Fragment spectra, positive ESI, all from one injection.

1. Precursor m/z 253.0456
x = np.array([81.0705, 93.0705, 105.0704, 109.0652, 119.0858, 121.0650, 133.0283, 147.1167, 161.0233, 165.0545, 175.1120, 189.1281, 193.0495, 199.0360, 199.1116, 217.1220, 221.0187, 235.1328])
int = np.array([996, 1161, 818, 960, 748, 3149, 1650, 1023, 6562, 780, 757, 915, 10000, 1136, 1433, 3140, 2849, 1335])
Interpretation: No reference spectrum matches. Formula candidates: C10H9N2O6+, score 0.64. If right, neutral C10H8N2O6, [M+H]+. If C10H9N2O6+: assigned ions: 199.0360 C7H7N2O5+, 165.0545 C9H9O3+, 161.0233 C9H5O3+, 133.0283 C8H5O2+, 121.0650 C8H9O+, 109.0652 C7H9O+, 105.0704 C8H9+, 93.0705 C7H9+. tR 198 s.

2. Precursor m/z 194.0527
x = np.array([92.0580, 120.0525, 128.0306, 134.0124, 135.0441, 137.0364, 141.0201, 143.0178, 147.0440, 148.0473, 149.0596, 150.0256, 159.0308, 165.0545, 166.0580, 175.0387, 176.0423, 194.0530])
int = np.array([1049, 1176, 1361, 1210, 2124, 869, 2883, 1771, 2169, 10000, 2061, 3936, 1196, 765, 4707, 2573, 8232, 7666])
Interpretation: Composition C10H9O4+; not identified further. What was isolated is the M+1 isotope of that ion. tR 222 s.

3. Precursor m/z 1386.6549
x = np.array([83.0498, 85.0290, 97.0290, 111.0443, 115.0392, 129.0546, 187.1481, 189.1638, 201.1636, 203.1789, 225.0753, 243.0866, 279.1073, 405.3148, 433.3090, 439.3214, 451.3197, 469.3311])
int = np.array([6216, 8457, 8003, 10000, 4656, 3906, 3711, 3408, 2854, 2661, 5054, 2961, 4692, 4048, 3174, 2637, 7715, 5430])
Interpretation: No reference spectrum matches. Formula: undetermined. Low-mass fragments fit 129.0546 C6H9O3+, 115.0392 C5H7O3+, 111.0443 C6H7O2+, 97.0290 C5H5O2+, 85.0290 C4H5O2+, 83.0498 C5H7O+. tR 236 s.

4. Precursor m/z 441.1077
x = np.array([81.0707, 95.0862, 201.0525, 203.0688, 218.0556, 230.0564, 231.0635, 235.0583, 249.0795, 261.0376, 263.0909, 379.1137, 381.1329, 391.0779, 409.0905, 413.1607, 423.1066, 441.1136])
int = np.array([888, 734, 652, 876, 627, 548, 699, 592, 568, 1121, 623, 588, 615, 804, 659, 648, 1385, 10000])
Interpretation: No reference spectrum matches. Formula: undetermined. Low-mass fragments fit 95.0862 C7H11+. tR 242 s.

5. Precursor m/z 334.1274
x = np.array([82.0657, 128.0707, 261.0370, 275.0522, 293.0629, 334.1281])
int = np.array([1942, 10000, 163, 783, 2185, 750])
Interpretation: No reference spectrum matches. Formula candidates: C17H20NO6+, score 0.22. Low-mass fragments fit 128.0707 C6H10NO2+, 82.0657 C5H8N+. tR 175 s.

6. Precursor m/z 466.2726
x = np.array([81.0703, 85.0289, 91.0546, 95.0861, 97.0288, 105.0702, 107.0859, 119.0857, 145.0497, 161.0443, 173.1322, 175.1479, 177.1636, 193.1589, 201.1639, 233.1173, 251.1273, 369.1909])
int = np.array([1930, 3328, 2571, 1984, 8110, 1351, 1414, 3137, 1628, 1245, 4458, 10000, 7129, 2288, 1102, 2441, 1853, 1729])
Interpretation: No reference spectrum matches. Formula: undetermined. Low-mass fragments fit 145.0497 C6H9O4+, 119.0857 C9H11+, 107.0859 C8H11+, 105.0702 C8H9+, 97.0288 C5H5O2+, 95.0861 C7H11+, 91.0546 C7H7+, 85.0289 C4H5O2+, 81.0703 C6H9+. tR 175 s.

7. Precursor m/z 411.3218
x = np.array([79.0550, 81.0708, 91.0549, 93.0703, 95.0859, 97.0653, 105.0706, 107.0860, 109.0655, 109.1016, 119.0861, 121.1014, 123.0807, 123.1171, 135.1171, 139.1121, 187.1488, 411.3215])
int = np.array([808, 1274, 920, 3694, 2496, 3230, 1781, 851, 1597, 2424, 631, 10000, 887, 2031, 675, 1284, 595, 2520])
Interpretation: Best ion formula, uncertain: C23H43N2O4+. tR 496 s.
Peak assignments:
  m/z 411.3215 precursor
  m/z 187.1488 C14H19+
  m/z 139.1121 C9H15O+
  m/z 135.1171 C10H15+
  m/z 123.1171 C9H15+
  m/z 123.0807 C8H11O+
  m/z 121.1014 C9H13+
  m/z 119.0861 C9H11+
  m/z 109.1016 C8H13+
  m/z 109.0655 C7H9O+
  m/z 107.0860 C8H11+
  m/z 105.0706 C8H9+
  m/z 97.0653 C6H9O+
  m/z 95.0859 C7H11+
  m/z 93.0703 C7H9+
  m/z 91.0549 C7H7+
  m/z 81.0708 C6H9+
  m/z 79.0550 C6H7+

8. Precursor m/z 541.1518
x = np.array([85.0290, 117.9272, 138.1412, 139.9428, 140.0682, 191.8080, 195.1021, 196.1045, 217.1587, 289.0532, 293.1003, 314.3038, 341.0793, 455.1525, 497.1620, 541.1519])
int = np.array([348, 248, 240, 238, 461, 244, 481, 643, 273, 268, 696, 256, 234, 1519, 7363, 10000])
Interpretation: Likely formula C22H30O14 ([M+Na]+, ion C22H30NaO14+). tR 184 s.

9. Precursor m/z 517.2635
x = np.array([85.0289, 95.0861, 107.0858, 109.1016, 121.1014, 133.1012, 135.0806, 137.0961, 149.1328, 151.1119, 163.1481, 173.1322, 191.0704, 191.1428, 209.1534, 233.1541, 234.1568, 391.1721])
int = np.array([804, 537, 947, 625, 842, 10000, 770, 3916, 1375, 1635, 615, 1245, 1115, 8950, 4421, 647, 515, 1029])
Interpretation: Tentatively Gusanlungionoside A, CC1=CC(=O)CC(C)(C)C1C=CC(C)OC1OC(CO)C(O)C(O)C1OC1OC(C)C(O)C(O)C1O or a related isomer (C25H40O11, [M+H]+). Class: Fatty Acyls. tR 204 s.
Structure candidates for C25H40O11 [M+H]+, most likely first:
  Gusanlungionoside A, CC1=CC(=O)CC(C)(C)C1C=CC(C)OC1OC(CO)C(O)C(O)C1OC1OC(C)C(O)C(O)C1O 0.06
  Eriojaposide B, CC1=CC(=O)CC(C)(C)C1C=CC(C)OC1OC(COC2OC(C)C(O)C(O)C2O)C(O)C(O)C1O 0.04
  other 0.90
Peak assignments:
  m/z 233.1541 C15H21O2+
  m/z 209.1534 C13H21O2+
  m/z 191.1428 C13H19O+
  m/z 191.0704 C11H11O3+
  m/z 173.1322 C13H17+
  m/z 163.1481 C12H19+
  m/z 151.1119 C10H15O+
  m/z 149.1328 C11H17+
  m/z 137.0961 C9H13O+
  m/z 135.0806 C9H11O+
  m/z 133.1012 C10H13+
  m/z 121.1014 C9H13+
  m/z 109.1016 C8H13+
  m/z 107.0858 C8H11+
  m/z 95.0861 C7H11+
  m/z 85.0289 C4H5O2+

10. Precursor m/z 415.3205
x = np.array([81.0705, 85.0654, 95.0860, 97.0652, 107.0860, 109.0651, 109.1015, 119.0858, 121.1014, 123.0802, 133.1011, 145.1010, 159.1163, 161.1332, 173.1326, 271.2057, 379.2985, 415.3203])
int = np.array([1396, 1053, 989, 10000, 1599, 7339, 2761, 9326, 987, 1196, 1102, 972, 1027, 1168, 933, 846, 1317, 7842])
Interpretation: Tentatively Delta4-dafachronate, CC(CCCC(C)C1CCC2C3CCC4=CC(=O)CCC4(C)C3CCC12C)C(=O)O or a related isomer (C27H42O3, [M+H]+). Class: Steroids and steroid derivatives. tR 379 s.
Structure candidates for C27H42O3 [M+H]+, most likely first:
  Delta4-dafachronate, CC(CCCC(C)C1CCC2C3CCC4=CC(=O)CCC4(C)C3CCC12C)C(=O)O 0.35
  CC(C)CCCC(C(=O)O)C1CCC2C3CCC4=CC(=O)CCC4(C)C3CCC12C (in silico) 0.05
  other 0.60
Peak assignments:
  m/z 415.3203 precursor
  m/z 271.2057 C19H27O+ loss of C8H16O2
  m/z 173.1326 C13H17+
  m/z 161.1332 C12H17+
  m/z 159.1163 C12H15+
  m/z 145.1010 C11H13+
  m/z 133.1011 C10H13+
  m/z 123.0802 C8H11O+
  m/z 121.1014 C9H13+
  m/z 119.0858 C9H11+
  m/z 109.1015 C8H13+
  m/z 109.0651 C7H9O+
  m/z 107.0860 C8H11+
  m/z 97.0652 C6H9O+
  m/z 95.0860 C7H11+
  m/z 85.0654 C5H9O+
  m/z 81.0705 C6H9+

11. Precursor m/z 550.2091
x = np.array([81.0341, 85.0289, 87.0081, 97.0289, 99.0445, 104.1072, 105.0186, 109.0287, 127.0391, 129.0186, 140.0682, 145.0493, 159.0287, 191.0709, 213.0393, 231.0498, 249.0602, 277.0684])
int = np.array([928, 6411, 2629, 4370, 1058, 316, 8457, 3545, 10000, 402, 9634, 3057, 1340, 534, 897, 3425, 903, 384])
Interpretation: Best ion formula, uncertain: C21H37NNaO14+. Another ion of the same compound would help confirm this. tR 195 s.
Peak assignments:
  m/z 249.0602 C9H13O8+
  m/z 231.0498 C9H11O7+
  m/z 213.0393 C9H9O6+
  m/z 191.0709 C11H11O3+
  m/z 159.0287 C6H7O5+
  m/z 145.0493 C6H9O4+
  m/z 140.0682 C5H11NNaO2+
  m/z 129.0186 C5H5O4+
  m/z 127.0391 C6H7O3+
  m/z 109.0287 C6H5O2+
  m/z 105.0186 C3H5O4+
  m/z 99.0445 C5H7O2+
  m/z 97.0289 C5H5O2+
  m/z 87.0081 C3H3O3+
  m/z 85.0289 C4H5O2+
  m/z 81.0341 C5H5O+

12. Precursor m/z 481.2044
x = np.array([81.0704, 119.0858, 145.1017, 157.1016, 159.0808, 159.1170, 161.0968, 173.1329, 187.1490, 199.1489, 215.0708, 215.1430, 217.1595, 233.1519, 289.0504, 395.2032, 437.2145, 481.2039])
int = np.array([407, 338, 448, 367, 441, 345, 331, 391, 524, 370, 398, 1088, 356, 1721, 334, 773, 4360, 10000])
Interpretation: Likely formula C22H34O10 ([M+Na]+, ion C22H34NaO10+). A better scan would help confirm this. tR 225 s.
Peak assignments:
  m/z 481.2039 precursor
  m/z 437.2145 C21H34NaO8+ loss of CO2
  m/z 233.1519 C13H22NaO2+
  m/z 217.1595 C15H21O+
  m/z 215.1430 C15H19O+
  m/z 215.0708 C13H11O3+
  m/z 199.1489 C15H19+
  m/z 187.1490 C14H19+
  m/z 173.1329 C13H17+
  m/z 161.0968 C11H13O+
  m/z 159.1170 C12H15+
  m/z 159.0808 C11H11O+
  m/z 157.1016 C12H13+
  m/z 145.1017 C11H13+
  m/z 119.0858 C9H11+
  m/z 81.0704 C6H9+

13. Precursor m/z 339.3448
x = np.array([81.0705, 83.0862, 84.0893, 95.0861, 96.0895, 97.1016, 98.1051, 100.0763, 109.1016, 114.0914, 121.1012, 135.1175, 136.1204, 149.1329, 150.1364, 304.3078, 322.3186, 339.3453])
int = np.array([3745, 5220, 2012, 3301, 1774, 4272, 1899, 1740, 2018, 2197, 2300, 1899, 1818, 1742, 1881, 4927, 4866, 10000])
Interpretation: Tentatively the lipid FA 22:1 amide (C22H43NO, [M+H]+). What was isolated is the M+1 isotope of that ion. tR 665 s.

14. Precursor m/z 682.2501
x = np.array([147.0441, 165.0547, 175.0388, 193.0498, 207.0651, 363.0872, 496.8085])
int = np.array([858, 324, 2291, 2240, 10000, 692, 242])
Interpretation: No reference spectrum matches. Formula candidates: C35H40NO13+, score 0.20. tR 341 s.

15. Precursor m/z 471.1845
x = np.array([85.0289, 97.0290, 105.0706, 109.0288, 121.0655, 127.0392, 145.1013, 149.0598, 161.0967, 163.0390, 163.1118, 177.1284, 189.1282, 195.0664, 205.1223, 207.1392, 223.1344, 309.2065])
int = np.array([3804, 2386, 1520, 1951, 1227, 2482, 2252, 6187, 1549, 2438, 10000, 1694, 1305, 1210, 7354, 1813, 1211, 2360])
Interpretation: Best ion formula, uncertain: C20H32NaO11+. Another ion of the same compound would help confirm this. tR 206 s.
Peak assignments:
  m/z 309.2065 C18H29O4+ loss of C2H3NaO7
  m/z 223.1344 C13H19O3+
  m/z 207.1392 C13H19O2+
  m/z 205.1223 C13H17O2+
  m/z 195.0664 C10H11O4+
  m/z 189.1282 C13H17O+
  m/z 177.1284 C12H17O+
  m/z 163.1118 C11H15O+
  m/z 163.0390 C9H7O3+
  m/z 161.0967 C11H13O+
  m/z 149.0598 C9H9O2+
  m/z 145.1013 C11H13+
  m/z 127.0392 C6H7O3+
  m/z 121.0655 C8H9O+
  m/z 109.0288 C6H5O2+
  m/z 105.0706 C8H9+
  m/z 97.0290 C5H5O2+
  m/z 85.0289 C4H5O2+

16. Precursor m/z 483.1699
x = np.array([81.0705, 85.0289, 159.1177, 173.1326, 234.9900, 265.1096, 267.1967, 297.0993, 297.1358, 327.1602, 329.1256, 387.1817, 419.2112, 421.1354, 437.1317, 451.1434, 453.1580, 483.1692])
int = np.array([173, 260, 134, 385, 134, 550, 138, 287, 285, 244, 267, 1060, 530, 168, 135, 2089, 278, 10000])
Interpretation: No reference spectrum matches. Formula: undetermined. Low-mass fragments fit 173.1326 C13H17+, 159.1177 C12H15+, 85.0289 C4H5O2+, 81.0705 C6H9+. tR 180 s.

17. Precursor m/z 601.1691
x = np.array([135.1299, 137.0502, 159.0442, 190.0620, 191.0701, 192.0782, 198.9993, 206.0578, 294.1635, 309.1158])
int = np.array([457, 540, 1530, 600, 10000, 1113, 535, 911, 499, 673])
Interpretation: Best ion formula, uncertain: C33H29O11+. Another ion of the same compound would help confirm this. tR 347 s.
Peak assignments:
  m/z 192.0782 C11H12O3+•
  m/z 191.0701 C11H11O3+
  m/z 159.0442 C10H7O2+

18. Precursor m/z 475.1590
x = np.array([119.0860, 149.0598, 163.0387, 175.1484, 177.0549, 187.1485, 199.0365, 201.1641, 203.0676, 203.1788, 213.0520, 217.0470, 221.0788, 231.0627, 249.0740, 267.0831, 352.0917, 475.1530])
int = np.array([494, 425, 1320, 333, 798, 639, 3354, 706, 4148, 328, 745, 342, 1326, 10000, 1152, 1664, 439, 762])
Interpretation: Best ion formula, uncertain: C22H28NaO10+. Another ion of the same compound would help confirm this. tR 241 s.
Peak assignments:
  m/z 475.1530 precursor
  m/z 249.0740 C11H14NaO5+
  m/z 231.0627 C11H12NaO4+
  m/z 221.0788 C10H14NaO4+
  m/z 213.0520 C11H10NaO3+
  m/z 203.0676 C10H12NaO3+
  m/z 201.1641 C15H21+
  m/z 199.0365 C10H8NaO3+
  m/z 187.1485 C14H19+
  m/z 177.0549 C10H9O3+
  m/z 163.0387 C9H7O3+
  m/z 149.0598 C9H9O2+
  m/z 119.0860 C9H11+

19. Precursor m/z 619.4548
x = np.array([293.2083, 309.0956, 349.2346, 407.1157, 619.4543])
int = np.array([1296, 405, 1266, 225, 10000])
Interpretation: Likely formula C35H64O7 ([M+Na]+, ion C35H64NaO7+). tR 590 s.
Structure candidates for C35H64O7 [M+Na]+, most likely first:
  Annonacin, CCCCCCCCCCCCC(O)C1CCC(C(O)CCCCC(O)CCCCCC(O)CC2=CC(C)OC2=O)O1 0.26
  Goniothalamicin, CCCCCCCCCCCCCCC(O)C1CCC(C(O)CCC(O)CCCCCC(O)CC2=CC(C)OC2=O)O1 0.04
  CCCCCCCCCCCCC(O)C1CCC(C(O)CCCCC(O)CCCCCC2CC(CC(C)=O)C(=O)O2)O1 0.04
  other 0.66
Peak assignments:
  m/z 619.4543 precursor
  m/z 349.2346 C19H34NaO4+
  m/z 309.0956 C13H18NaO7+

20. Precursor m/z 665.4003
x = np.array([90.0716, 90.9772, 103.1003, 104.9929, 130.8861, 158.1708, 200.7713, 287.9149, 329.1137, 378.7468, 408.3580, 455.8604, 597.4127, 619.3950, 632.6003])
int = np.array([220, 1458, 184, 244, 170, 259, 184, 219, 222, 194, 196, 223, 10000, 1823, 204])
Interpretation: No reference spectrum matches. Formula candidates: C35H57N2O10+, score 0.74. tR 619 s.

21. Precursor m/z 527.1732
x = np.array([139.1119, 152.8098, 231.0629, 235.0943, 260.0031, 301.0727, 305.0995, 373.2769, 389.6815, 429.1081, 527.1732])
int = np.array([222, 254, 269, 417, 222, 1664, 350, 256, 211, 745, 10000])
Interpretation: Composition C22H32NaO13+; not identified further. Another ion of the same compound would help confirm this. tR 194 s.

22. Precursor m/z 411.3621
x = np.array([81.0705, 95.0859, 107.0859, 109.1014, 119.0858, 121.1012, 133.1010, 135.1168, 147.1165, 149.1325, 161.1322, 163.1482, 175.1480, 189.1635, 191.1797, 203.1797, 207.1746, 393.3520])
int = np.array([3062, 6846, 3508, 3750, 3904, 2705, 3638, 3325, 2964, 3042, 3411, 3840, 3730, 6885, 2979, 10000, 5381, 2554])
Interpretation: Likely formula C29H46O ([M+H]+, ion C29H47O+). tR 489 s.
Structure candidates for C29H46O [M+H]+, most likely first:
  CC1(C)CCC2CCC3(C)C(=CCC4C5(C)CCC(=O)C(C)(C)C5CCC43C)C2C1 0.29
  CC1CCC2(C)CCC3(C)C(=CCC4C5(C)CCC(=O)C(C)C5CCC43C)C2C1C 0.03
  other 0.68
Peak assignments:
  m/z 393.3520 C29H45+ loss of H2O
  m/z 207.1746 C14H23O+
  m/z 203.1797 C15H23+
  m/z 191.1797 C14H23+
  m/z 189.1635 C14H21+
  m/z 175.1480 C13H19+
  m/z 163.1482 C12H19+
  m/z 161.1322 C12H17+
  m/z 149.1325 C11H17+
  m/z 147.1165 C11H15+
  m/z 135.1168 C10H15+
  m/z 133.1010 C10H13+
  m/z 121.1012 C9H13+
  m/z 119.0858 C9H11+
  m/z 109.1014 C8H13+
  m/z 107.0859 C8H11+
  m/z 95.0859 C7H11+
  m/z 81.0705 C6H9+

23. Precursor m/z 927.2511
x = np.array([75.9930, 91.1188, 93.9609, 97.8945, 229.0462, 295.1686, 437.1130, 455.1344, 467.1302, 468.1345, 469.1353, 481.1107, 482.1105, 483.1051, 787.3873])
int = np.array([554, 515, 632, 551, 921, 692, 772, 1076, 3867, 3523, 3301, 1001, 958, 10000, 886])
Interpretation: Best ion formula, uncertain: C42H48NaO22+. tR 310 s.
Peak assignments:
  m/z 483.1051 C26H20NaO8+
  m/z 481.1107 C23H22NaO10+
  m/z 469.1353 C21H25O12+
  m/z 467.1302 C32H19O4+
  m/z 455.1344 C24H23O9+

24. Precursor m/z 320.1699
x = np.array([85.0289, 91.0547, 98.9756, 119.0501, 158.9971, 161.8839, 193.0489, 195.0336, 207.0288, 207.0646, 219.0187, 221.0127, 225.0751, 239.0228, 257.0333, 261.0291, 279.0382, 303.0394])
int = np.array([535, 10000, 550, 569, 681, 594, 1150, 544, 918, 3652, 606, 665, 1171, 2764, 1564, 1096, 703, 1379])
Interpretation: Best ion formula, uncertain: C14H26NO7+. Another ion of the same compound would help confirm this. tR 184 s.

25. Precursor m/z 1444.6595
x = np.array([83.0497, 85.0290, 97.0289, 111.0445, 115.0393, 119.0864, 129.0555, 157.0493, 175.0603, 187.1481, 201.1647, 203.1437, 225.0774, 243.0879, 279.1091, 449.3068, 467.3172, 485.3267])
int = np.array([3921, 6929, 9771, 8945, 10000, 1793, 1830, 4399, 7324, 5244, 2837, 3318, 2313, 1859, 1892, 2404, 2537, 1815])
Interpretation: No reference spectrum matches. Formula: undetermined. Low-mass fragments fit 115.0393 C5H7O3+, 111.0445 C6H7O2+, 97.0289 C5H5O2+, 85.0290 C4H5O2+, 83.0497 C5H7O+. tR 231 s.

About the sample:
Organism or sample type: Stachytarpheta cayennensis
Instrument: Q Exactive
Latitude and longitude as deposited: 21.63 N, 158.04 W
Extract: methanol-water (4:1)
Method: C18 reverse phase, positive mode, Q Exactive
Material: plant
Data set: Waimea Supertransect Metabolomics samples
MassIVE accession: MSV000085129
